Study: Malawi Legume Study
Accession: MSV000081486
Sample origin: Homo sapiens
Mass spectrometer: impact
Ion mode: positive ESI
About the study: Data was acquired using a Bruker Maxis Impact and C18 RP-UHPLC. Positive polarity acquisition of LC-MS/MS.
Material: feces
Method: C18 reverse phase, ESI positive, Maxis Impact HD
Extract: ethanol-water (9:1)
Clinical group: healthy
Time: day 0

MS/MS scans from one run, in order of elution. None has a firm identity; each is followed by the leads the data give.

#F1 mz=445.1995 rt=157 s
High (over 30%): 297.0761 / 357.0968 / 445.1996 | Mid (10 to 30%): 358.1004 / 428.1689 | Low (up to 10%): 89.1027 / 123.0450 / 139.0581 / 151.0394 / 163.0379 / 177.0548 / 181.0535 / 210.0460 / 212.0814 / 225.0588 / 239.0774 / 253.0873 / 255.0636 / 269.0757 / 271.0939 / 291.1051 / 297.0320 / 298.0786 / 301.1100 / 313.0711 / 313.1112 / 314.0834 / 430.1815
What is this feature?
Ion formula probably C26H30NaO5+. This ion alone may not settle the call.

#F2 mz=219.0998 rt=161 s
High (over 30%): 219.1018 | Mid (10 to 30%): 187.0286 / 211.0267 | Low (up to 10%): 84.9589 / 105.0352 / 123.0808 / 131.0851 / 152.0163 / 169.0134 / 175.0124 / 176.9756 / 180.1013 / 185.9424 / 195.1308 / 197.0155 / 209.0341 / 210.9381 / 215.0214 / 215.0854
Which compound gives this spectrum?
Ion formula probably C13H15O3+. A better scan would help confirm this.

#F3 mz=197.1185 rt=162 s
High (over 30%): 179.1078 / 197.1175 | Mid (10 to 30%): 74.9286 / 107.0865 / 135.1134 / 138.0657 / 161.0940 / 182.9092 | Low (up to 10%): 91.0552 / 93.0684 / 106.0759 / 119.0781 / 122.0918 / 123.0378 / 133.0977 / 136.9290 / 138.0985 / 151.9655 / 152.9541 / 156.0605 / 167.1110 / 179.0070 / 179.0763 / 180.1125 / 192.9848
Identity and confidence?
Assigned ions: 179.1078 C11H15O2+, 107.0865 C8H11+, 91.0552 C7H7+. [M+H]+ of C11H16O3; a weak lead is Loliolide, CC1(C)CC(O)CC2(C)OC(=O)C=C12 or something close to it.

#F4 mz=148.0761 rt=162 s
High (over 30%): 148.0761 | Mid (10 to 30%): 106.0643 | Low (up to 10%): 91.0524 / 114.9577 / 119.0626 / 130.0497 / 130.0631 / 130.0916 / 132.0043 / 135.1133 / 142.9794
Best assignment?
Tentatively Indole-3-carbinol, OCc1c[nH]c2ccccc12 (C9H9NO, [M+H]+).

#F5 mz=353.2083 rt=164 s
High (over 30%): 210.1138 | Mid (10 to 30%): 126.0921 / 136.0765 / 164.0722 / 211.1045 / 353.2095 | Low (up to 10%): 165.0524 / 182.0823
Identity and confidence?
Candidate ion formulas, none certain: C18H29N2O5+ 0.26.

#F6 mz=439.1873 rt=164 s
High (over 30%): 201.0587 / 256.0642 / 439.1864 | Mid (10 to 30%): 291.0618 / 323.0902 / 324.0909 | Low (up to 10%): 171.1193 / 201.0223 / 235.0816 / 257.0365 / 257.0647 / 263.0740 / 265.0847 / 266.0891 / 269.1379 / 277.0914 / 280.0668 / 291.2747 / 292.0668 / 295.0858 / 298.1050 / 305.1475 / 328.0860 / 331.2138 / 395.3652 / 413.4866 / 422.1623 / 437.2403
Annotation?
Ion formula C24H27N2O6+; adduct and structure open. A better scan would help confirm this.

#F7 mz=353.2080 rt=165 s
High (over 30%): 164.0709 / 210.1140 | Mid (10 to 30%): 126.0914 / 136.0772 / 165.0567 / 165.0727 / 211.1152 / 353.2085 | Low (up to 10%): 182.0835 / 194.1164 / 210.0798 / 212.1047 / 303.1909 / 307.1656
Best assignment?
Candidate ion formulas, none certain: C18H29N2O5+ 0.26. By mass alone: 136.0772 C8H10NO+.

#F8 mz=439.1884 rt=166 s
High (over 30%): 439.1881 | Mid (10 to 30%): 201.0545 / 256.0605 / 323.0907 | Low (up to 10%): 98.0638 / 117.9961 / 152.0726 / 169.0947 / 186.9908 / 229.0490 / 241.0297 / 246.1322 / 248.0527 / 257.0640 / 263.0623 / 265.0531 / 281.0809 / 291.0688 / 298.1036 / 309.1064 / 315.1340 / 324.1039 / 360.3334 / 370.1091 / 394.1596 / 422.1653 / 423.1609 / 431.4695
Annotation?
Ion formula C24H27N2O6+; adduct and structure open. A better scan would help confirm this. Confidence 0.92.

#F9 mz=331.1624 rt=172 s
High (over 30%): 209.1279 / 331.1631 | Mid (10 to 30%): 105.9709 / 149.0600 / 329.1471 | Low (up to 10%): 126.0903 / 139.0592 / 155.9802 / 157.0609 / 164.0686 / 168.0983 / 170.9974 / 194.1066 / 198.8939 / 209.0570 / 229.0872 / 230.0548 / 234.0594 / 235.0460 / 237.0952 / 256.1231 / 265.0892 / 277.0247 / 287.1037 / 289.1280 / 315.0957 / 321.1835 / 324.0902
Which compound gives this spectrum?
Ion formula probably C16H24N2NaO4+. This ion alone may not settle the call.

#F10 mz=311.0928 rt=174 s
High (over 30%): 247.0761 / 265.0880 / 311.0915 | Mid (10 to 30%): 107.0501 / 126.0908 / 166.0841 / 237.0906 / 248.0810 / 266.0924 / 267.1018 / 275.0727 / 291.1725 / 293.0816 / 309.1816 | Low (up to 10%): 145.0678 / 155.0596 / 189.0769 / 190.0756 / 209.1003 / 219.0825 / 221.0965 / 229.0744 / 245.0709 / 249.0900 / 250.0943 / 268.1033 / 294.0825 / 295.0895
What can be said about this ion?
Peaks explained: 293.0816 C18H13O4+, 267.1018 C17H15O3+, 265.0880 C17H13O3+, 247.0761 C17H11O2+, 237.0906 C16H13O2+, 107.0501 C7H7O+. C18H15O5+; most likely C18H14O5 as [M+H]+. No structure assigned. Confidence 0.73.

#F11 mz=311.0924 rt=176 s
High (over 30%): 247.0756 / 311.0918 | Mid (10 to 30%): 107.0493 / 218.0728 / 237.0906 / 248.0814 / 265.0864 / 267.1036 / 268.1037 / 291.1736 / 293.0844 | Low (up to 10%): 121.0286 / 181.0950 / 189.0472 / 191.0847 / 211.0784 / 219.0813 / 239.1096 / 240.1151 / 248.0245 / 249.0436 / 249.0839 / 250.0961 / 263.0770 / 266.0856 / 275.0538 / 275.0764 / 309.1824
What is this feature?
C18H15O5+; most likely C18H14O5 as [M+H]+. No structure assigned. Confidence 0.81.

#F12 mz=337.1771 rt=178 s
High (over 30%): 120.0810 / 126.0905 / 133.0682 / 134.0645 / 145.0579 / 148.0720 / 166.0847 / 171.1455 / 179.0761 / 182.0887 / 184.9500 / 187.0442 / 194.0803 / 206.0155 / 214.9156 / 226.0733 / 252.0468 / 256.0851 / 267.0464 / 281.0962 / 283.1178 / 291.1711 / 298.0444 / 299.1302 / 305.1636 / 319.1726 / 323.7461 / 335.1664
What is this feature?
Ion formula probably C17H25N2O5+. A better scan would help confirm this.

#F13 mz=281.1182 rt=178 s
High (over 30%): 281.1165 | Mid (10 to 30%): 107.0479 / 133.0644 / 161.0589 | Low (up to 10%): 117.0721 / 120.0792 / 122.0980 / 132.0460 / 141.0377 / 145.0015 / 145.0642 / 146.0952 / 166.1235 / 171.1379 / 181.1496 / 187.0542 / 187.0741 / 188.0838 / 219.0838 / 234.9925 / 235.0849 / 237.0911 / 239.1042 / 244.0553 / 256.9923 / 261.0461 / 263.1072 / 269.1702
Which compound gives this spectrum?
Precursor loses H2O to 263.1072. By mass alone: 122.0980 C8H12N+.

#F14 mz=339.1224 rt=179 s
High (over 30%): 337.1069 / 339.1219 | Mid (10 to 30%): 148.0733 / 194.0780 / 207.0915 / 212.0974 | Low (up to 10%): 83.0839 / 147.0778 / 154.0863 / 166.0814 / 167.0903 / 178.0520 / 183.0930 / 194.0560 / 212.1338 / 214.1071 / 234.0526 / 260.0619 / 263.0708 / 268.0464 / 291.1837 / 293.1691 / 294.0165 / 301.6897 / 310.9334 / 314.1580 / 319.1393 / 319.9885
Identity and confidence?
Ion formula probably C18H20NaO5+. This ion alone may not settle the call.

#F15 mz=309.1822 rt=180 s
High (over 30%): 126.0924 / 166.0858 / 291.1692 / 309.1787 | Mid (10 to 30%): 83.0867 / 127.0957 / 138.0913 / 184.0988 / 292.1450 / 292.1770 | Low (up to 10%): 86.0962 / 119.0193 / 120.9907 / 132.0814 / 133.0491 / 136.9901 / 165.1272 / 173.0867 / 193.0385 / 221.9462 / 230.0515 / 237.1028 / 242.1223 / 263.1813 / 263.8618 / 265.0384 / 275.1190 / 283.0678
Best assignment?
Ion formula probably C16H25N2O4+. A better scan would help confirm this. Confidence 0.82.

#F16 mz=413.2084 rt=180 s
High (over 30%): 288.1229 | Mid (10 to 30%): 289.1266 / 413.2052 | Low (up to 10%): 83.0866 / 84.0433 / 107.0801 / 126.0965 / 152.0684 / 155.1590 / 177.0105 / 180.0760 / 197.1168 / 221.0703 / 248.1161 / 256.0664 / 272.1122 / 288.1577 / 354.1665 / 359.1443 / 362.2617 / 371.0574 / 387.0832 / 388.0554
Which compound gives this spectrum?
C23H29N2O5+; most likely C23H28N2O5 as [M+H]+. No structure assigned. A better scan would help confirm this. Confidence 0.72.

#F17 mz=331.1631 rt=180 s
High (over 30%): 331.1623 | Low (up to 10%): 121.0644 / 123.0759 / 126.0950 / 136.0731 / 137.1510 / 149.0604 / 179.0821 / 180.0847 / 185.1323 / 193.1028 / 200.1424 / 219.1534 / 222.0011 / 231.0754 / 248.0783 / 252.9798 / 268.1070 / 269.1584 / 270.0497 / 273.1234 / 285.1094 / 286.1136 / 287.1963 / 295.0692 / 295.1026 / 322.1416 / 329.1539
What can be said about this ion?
Ion formula C16H24N2NaO4+; adduct and structure open. This ion alone may not settle the call.

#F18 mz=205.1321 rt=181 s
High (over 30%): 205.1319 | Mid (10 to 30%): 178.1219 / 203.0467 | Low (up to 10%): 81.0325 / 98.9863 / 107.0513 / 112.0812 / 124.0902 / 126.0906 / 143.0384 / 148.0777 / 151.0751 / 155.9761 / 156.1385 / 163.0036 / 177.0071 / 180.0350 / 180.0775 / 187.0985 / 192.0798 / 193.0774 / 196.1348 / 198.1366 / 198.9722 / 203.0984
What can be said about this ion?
Ion formula C10H18N2NaO+; adduct and structure open. A better scan would help confirm this.

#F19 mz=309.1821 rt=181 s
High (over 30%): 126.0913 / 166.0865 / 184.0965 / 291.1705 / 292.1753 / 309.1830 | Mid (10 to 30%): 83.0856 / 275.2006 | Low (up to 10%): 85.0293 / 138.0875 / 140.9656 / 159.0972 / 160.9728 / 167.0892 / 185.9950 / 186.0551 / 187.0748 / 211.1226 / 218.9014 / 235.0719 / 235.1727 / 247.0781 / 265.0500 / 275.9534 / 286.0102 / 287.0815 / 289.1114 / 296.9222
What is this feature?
Ion formula C16H25N2O4+; adduct and structure open. A better scan would help confirm this. Confidence 0.95.
